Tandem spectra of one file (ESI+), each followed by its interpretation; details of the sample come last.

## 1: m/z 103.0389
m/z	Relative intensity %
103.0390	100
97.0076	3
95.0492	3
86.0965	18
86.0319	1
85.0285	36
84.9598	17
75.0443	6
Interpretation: Losses from the precursor: H2O to 85.0285, CO to 75.0443. Low-mass fragments fit 85.0285 C4H5O2+, 75.0443 C3H7O2+. Formula: undetermined. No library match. tR 2.3 min.

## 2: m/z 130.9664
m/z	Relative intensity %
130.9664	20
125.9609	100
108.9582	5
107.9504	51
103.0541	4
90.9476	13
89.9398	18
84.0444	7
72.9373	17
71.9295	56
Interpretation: Reads as inorganic or metal-containing ion. tR 2.3 min.

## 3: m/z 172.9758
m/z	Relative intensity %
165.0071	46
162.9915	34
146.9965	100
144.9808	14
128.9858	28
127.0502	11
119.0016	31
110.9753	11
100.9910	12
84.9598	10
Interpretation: Reads as calcium adduct ion (CaC4H5O5+). tR 2.4 min.

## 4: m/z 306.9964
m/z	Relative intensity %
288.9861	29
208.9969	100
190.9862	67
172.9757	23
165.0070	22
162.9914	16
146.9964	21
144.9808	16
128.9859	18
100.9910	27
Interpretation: Reads as calcium adduct ion (CaC8H11O10+). tR 2.4 min.

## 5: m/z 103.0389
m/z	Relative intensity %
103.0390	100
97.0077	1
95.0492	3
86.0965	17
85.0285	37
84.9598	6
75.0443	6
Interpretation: Losses from the precursor: H2O to 85.0285, CO to 75.0443. Low-mass fragments fit 85.0285 C4H5O2+, 75.0443 C3H7O2+. Formula: undetermined. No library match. tR 2.5 min.

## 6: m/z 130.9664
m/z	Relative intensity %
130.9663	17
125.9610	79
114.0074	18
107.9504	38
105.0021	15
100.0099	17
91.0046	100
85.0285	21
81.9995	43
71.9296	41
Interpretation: Reads as iron adduct ion (FeC2H5NO2+). tR 2.5 min.

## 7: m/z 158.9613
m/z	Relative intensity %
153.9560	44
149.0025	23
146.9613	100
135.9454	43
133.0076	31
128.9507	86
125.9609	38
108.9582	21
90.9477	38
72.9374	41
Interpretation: Reads as inorganic or metal-containing ion. tR 2.6 min.

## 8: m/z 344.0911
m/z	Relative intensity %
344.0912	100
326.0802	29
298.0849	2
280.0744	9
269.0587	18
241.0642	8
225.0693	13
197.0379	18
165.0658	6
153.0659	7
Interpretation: C13H18N3O6S+; most likely C13H17N3O6S as [M+H]+. No structure assigned. tR 2.6 min.
Peaks:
  m/z 153.0659 C7H9N2O2+
  m/z 165.0658 C8H9N2O2+
  m/z 197.0379 C8H9N2O2S+
  m/z 225.0693 C10H13N2O2S+
  m/z 241.0642 C10H13N2O3S+
  m/z 269.0587 C11H13N2O4S+ loss of C2H5NO2
  m/z 280.0744 C12H14N3O3S+ loss of CH2O2 + H2O
  m/z 298.0849 C12H16N3O4S+ loss of CH2O2
  m/z 326.0802 C13H16N3O5S+ loss of H2O
  m/z 344.0912 C13H18N3O6S+ precursor

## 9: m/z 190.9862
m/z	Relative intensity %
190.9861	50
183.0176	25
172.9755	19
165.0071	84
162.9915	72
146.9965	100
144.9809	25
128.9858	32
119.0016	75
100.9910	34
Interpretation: Reads as calcium adduct ion (CaC4H7O6+). tR 2.6 min.

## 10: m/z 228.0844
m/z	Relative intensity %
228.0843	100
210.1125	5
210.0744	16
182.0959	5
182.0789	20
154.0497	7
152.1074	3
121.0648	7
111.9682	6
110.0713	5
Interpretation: C8H15NNaO5+; most likely C8H15NO5 as [M+Na]+. No structure assigned. tR 2.6 min.
Peaks:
  m/z 121.0648 C8H9O+
  m/z 154.0497 C7H8NO3+ loss of CH7NaO2
  m/z 182.0789 C7H13NNaO3+ loss of CH2O2
  m/z 210.0744 C8H13NNaO4+ loss of H2O
  m/z 228.0843 C8H15NNaO5+ precursor

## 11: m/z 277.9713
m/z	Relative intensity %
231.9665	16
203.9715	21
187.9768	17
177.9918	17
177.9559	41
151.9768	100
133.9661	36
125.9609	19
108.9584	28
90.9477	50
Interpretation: Reads as inorganic or metal-containing ion. tR 2.6 min.

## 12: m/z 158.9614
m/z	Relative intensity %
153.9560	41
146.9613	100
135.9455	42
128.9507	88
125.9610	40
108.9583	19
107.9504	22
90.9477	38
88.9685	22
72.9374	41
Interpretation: Reads as inorganic or metal-containing ion. tR 2.7 min.

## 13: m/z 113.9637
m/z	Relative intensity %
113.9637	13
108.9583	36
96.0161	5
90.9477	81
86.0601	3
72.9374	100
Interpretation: Reads as iron adduct ion (FeC2H4NO+). tR 2.7 min.

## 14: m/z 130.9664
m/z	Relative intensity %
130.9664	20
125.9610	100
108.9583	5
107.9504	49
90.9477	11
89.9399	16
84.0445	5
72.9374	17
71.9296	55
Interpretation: Reads as inorganic or metal-containing ion. tR 2.9 min.

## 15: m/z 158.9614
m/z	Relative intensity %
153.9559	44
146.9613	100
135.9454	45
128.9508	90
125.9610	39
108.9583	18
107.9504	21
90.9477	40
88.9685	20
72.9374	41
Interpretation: Reads as inorganic or metal-containing ion. tR 2.9 min.

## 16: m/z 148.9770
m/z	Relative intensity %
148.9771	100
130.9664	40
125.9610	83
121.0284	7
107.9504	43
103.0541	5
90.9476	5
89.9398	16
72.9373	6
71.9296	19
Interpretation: Reads as iron adduct ion (FeC2H7NO3+). tR 2.9 min.

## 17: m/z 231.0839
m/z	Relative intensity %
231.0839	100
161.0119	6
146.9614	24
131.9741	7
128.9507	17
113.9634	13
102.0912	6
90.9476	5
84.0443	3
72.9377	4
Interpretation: Best ion formula, uncertain: C8H16NaO6+. This ion alone may not settle the call. tR 2.9 min.

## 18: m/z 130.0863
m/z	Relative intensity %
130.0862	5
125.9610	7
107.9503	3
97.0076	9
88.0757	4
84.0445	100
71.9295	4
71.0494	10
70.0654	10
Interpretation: C6H12NO2+; most likely C6H11NO2 as [M+H]+. No structure assigned. tR 3.0 min.
Structure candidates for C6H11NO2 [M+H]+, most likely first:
  4-Acetamidobutanal, CC(=O)NCCCC=O 0.15
  other 0.85
Peaks:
  m/z 70.0654 C4H8N+ loss of C2H4O2
  m/z 71.0494 C4H7O+ loss of C2H5NO
  m/z 84.0445 C4H6NO+ loss of C2H6O
  m/z 130.0862 C6H12NO2+ precursor

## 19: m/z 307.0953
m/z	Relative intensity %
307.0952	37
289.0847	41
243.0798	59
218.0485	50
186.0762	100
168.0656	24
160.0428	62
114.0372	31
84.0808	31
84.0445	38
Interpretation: Best ion formula, uncertain: C11H19N2O6S+. tR 3.0 min.
Peaks:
  m/z 84.0445 C4H6NO+
  m/z 84.0808 C5H10N+
  m/z 114.0372 C5H8NS+
  m/z 160.0428 C6H10NO2S+
  m/z 168.0656 C8H10NO3+
  m/z 186.0762 C8H12NO4+
  m/z 218.0485 C8H12NO4S+ loss of C3H7NO2
  m/z 243.0798 C10H15N2O3S+ loss of CH2O2 + H2O
  m/z 289.0847 C11H17N2O5S+ loss of H2O
  m/z 307.0952 C11H19N2O6S+ precursor

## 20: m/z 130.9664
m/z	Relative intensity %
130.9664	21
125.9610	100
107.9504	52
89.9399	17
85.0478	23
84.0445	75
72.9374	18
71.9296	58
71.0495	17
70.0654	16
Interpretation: Reads as iron adduct ion (FeC2H5NO2+). tR 3.0 min.

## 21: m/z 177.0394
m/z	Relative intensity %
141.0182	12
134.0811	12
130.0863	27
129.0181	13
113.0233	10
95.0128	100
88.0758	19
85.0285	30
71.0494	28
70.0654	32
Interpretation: Losses from the precursor: 2 H2O to 141.0182. Low-mass fragments fit 113.0233 C5H5O3+, 85.0285 C4H5O2+, 71.0494 C4H7O+. Formula: undetermined. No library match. tR 3.0 min.

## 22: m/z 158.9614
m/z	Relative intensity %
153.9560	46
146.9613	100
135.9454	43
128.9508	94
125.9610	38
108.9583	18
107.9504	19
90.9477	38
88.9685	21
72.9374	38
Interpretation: Reads as inorganic or metal-containing ion. tR 3.0 min.

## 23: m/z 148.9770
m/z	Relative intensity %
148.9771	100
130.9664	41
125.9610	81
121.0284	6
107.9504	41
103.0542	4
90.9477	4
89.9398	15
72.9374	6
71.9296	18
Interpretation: Reads as iron adduct ion (FeC2H7NO3+). tR 3.0 min.

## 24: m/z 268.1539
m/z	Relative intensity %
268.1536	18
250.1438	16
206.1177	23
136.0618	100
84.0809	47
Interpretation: Losses from the precursor: H2O to 250.1438. Low-mass fragments fit 136.0618 C5H6N5+, 84.0809 C5H10N+. Formula: undetermined. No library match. tR 3.1 min.

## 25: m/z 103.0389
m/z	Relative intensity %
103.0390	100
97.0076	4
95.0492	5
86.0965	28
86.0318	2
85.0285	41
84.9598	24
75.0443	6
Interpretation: Losses from the precursor: H2O to 85.0285, CO to 75.0443. Low-mass fragments fit 85.0285 C4H5O2+, 75.0443 C3H7O2+. Formula: undetermined. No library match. tR 3.1 min.

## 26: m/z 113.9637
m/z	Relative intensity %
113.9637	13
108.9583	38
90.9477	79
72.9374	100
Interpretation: Reads as iron adduct ion (FeC2H4NO+). tR 3.1 min.

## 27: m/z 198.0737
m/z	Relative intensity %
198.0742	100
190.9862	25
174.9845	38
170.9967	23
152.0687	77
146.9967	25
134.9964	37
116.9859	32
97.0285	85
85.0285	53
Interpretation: C7H13NNaO4+; most likely C7H13NO4 as [M+Na]+. No structure assigned. tR 3.1 min.

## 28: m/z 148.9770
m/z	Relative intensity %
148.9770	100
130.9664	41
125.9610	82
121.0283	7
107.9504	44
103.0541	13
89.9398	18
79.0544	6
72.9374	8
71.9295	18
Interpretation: Reads as iron adduct ion (FeC2H7NO3+). tR 3.2 min.

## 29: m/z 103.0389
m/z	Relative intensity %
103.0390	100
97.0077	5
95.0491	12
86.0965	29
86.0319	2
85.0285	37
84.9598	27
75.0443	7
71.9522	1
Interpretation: Losses from the precursor: H2O to 85.0285, CO to 75.0443. Low-mass fragments fit 85.0285 C4H5O2+, 75.0443 C3H7O2+. Formula: undetermined. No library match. tR 3.2 min.

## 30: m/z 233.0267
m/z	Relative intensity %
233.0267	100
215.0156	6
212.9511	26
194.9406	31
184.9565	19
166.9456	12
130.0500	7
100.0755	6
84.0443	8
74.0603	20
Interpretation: Losses from the precursor: H2O to 215.0156. Formula: undetermined. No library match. tR 3.3 min.

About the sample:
Organism or sample type: Solanum lycopersicum
Acquired on: Q Exactive
Study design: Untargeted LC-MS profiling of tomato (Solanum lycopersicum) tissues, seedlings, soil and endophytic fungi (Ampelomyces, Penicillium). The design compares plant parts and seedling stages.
Extract: methanol-water (1:1)
Material: Leaves
Method: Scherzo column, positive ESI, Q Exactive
Data set: Tomato Endophyte Positive Mode
Tags: Tomato, Endophyte
